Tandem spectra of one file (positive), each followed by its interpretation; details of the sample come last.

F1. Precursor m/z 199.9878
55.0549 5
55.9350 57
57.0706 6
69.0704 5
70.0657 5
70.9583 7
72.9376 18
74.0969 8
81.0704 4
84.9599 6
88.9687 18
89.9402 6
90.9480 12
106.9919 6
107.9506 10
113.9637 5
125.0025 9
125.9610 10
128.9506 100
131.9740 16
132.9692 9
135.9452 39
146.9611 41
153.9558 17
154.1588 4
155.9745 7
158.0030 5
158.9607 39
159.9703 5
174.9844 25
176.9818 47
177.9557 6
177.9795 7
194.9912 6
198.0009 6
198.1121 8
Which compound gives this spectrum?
Reads as inorganic or metal-containing ion. RT 6.6 min.

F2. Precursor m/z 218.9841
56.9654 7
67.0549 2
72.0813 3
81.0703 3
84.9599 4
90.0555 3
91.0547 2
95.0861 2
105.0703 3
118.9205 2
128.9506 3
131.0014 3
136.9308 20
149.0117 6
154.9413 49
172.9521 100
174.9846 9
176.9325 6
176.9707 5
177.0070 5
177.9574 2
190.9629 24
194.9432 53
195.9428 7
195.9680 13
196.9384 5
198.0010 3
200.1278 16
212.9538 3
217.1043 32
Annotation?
Reads as inorganic or metal-containing ion. A better scan would help confirm this. RT 6.6 min.

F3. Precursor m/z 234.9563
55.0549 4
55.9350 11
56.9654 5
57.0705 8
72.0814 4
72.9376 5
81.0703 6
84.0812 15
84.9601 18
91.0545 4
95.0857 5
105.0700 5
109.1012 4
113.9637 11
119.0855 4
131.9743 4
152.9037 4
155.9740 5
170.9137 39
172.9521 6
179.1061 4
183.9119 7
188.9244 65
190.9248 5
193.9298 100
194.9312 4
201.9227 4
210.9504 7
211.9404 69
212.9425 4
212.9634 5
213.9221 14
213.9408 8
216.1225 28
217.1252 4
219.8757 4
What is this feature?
Reads as inorganic or metal-containing ion. RT 6.6 min.

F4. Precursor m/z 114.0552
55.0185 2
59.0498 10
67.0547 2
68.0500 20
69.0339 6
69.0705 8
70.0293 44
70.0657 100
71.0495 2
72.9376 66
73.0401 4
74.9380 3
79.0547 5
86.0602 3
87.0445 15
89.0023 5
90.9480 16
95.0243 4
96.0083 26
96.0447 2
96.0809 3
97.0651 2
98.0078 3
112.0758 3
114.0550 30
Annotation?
Ion C5H8NO2+, likely [M+H]+ of C5H7NO2; structure open. RT 6.6 min.
Peak assignments: 59.0498 = C3H7O+ (C2HNO lost) | 68.0500 = C4H6N+ (CH2O2 lost) | 69.0339 = C4H5O+ (CH3NO lost) | 70.0293 = C3H4NO+ (C2H4O lost) | 70.0657 = C4H8N+ (CO2 lost) | 87.0445 = C4H7O2+ (HCN lost) | 114.0550 = C5H8NO2+ (precursor)

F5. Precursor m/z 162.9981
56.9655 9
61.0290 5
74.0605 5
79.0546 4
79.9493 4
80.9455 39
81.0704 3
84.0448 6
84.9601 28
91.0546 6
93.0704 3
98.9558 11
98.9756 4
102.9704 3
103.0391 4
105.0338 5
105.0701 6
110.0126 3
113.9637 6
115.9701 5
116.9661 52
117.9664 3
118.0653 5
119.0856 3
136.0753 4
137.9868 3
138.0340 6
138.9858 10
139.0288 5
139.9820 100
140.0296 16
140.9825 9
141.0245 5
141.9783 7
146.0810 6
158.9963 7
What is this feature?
Reads as inorganic or metal-containing ion. RT 6.6 min.

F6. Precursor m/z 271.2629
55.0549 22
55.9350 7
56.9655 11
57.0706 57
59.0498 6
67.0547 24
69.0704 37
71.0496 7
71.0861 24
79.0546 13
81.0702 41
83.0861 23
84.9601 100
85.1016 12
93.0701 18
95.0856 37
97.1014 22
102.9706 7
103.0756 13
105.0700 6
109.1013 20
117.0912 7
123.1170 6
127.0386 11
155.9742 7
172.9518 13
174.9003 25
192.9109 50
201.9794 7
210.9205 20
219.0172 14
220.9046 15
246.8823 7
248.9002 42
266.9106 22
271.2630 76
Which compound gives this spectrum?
Ion C17H35O2+, likely [M+H]+ of C17H34O2; structure open. RT 6.6 min.
Structure candidates for C17H34O2 [M+H]+, most likely first: FA 17:0, CCCCCCCCCCCCCCCCC(=O)O: 0.06 | Methyl hexadecanoate, CCCCCCCCCCCCCCCC(=O)OC: 0.05 | none of these: 0.89
Peak assignments: 55.0549 = C4H7+ | 57.0706 = C4H9+ | 59.0498 = C3H7O+ | 67.0547 = C5H7+ | 69.0704 = C5H9+ | 71.0496 = C4H7O+ | 71.0861 = C5H11+ | 79.0546 = C6H7+ | 81.0702 = C6H9+ | 83.0861 = C6H11+ | 85.1016 = C6H13+ | 93.0701 = C7H9+ | 95.0856 = C7H11+ | 97.1014 = C7H13+ | 103.0756 = C5H11O2+ | 109.1013 = C8H13+ | 117.0912 = C6H13O2+ | 123.1170 = C9H15+ | 271.2630 = C17H35O2+ (precursor)

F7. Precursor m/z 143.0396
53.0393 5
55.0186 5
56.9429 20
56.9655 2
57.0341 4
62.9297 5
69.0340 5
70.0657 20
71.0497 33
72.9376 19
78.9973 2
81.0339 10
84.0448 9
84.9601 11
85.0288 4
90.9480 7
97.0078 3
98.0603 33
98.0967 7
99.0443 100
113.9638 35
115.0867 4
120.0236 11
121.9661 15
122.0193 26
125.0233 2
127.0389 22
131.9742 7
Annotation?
Reads as inorganic or metal-containing ion. A better scan would help confirm this. RT 6.6 min.

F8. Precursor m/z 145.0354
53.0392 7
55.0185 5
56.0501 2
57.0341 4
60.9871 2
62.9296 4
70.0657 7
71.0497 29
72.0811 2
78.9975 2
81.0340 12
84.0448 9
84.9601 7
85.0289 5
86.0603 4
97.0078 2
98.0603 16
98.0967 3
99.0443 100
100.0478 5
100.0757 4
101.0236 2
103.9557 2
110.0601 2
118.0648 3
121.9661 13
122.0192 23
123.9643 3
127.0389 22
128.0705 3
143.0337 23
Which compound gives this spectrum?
Low-mass fragments fit 84.0448 C4H6NO+. No formula scored well. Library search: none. RT 6.6 min.

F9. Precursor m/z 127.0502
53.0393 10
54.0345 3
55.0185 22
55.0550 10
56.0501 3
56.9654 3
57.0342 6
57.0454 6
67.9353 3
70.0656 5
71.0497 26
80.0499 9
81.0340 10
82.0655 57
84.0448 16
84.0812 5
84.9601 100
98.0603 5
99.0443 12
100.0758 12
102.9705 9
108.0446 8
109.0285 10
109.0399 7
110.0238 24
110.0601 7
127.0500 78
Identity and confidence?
Ion C5H7N2O2+, likely [M+H]+ of C5H6N2O2; structure open. RT 6.6 min.

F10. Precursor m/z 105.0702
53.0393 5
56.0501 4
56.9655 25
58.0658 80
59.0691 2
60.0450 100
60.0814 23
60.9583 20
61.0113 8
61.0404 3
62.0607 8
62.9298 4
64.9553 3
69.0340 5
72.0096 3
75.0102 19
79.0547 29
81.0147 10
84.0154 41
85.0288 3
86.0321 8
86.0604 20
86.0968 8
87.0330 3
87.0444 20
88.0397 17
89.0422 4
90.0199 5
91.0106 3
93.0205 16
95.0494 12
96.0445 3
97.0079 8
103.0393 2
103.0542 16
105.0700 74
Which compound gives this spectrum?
Tentative composition C8H9+. May be an in-source fragment. Some main peaks are unassigned, so the spectrum may be mixed. RT 6.6 min.

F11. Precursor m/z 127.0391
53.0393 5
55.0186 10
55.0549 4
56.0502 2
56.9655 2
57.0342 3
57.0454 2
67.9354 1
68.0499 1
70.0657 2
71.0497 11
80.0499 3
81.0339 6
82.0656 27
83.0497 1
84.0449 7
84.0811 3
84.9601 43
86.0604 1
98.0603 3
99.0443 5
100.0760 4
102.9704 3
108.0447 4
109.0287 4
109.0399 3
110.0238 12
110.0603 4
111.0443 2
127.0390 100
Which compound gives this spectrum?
Tentative composition C6H7O3+. A better scan would help confirm this. RT 6.6 min.

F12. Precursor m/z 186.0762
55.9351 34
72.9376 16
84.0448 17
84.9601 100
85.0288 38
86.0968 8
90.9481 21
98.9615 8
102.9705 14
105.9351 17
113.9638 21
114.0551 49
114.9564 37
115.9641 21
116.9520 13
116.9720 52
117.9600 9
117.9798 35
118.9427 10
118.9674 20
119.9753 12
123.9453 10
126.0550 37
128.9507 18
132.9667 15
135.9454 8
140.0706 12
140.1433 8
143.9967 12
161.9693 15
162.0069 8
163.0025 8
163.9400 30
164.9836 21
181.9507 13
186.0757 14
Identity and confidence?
Tentative composition C8H12NO4+. This ion alone may not settle the call. Some main peaks are unassigned, so the spectrum may be mixed. RT 6.6 min.

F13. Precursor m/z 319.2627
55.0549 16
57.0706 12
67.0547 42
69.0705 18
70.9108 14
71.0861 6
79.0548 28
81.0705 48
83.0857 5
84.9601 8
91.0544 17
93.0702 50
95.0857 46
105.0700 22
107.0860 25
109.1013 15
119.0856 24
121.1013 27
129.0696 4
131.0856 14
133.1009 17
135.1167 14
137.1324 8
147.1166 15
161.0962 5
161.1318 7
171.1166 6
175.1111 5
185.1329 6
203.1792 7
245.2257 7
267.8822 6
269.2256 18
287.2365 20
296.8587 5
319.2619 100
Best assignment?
A weak lead: FA 20:3;O methyl ester, C21H36O3, [M+H-H2O]+. RT 6.6 min.
Peak assignments: 55.0549 = C4H7+ | 57.0706 = C4H9+ | 67.0547 = C5H7+ | 69.0705 = C5H9+ | 71.0861 = C5H11+ | 79.0548 = C6H7+ | 81.0705 = C6H9+ | 83.0857 = C6H11+ | 91.0544 = C7H7+ | 93.0702 = C7H9+ | 95.0857 = C7H11+ | 105.0700 = C8H9+ | 107.0860 = C8H11+ | 109.1013 = C8H13+ | 119.0856 = C9H11+ | 121.1013 = C9H13+ | 129.0696 = C10H9+ | 131.0856 = C10H11+ | 133.1009 = C10H13+ | 135.1167 = C10H15+ | 137.1324 = C10H17+ | 147.1166 = C11H15+ | 161.0962 = C11H13O+ | 161.1318 = C12H17+ | 171.1166 = C13H15+ | 175.1111 = C12H15O+ | 203.1792 = C15H23+ | 245.2257 = C18H29+ (C3H6O2 lost) | 269.2256 = C20H29+ (CH6O2 lost) | 287.2365 = C20H31O+ (CH4O lost) | 319.2619 = C21H35O2+ (precursor)

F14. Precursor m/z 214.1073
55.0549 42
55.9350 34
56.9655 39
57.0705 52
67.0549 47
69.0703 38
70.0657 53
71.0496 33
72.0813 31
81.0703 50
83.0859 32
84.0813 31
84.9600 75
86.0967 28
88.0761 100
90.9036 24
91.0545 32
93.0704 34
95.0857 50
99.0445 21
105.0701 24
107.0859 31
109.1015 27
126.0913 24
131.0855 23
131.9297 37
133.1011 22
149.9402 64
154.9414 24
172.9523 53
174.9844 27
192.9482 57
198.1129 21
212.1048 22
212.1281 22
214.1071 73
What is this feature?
Tentative composition C10H16NO4+. RT 6.6 min.
Peak assignments: 55.0549 = C4H7+ | 57.0705 = C4H9+ | 67.0549 = C5H7+ | 69.0703 = C5H9+ | 71.0496 = C4H7O+ | 81.0703 = C6H9+ | 83.0859 = C6H11+ | 91.0545 = C7H7+ | 93.0704 = C7H9+ | 95.0857 = C7H11+ | 99.0445 = C5H7O2+ | 105.0701 = C8H9+ | 107.0859 = C8H11+ | 109.1015 = C8H13+

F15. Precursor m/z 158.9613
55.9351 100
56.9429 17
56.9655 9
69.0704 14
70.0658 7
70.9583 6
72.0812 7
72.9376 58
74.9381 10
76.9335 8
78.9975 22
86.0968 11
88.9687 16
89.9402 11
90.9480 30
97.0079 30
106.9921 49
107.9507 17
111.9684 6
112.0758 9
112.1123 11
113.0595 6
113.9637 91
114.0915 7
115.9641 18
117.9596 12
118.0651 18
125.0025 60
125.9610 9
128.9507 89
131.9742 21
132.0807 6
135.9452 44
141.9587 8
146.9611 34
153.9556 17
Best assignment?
Reads as inorganic or metal-containing ion. RT 6.6 min.

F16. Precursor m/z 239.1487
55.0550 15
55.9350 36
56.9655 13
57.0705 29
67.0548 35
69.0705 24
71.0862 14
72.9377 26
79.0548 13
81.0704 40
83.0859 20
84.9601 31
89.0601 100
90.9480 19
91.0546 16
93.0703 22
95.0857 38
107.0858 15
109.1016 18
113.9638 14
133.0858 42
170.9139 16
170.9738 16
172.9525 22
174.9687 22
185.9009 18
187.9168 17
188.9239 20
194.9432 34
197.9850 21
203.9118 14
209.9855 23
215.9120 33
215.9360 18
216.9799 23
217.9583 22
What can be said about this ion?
Tentative composition C10H23O6+. A better scan would help confirm this. Some main peaks are unassigned, so the spectrum may be mixed. RT 6.6 min.

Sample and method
Sample origin: Mus musculus
Mass spectrometer: Q Exactive Plus
Run details: material: liver; strain: C3H/HeJ; time: 17 days after infection; method: C8 column, positive mode, Q Exactive Plus; health: acute Chagas disease; treatment: infected, vehicle (water)
Data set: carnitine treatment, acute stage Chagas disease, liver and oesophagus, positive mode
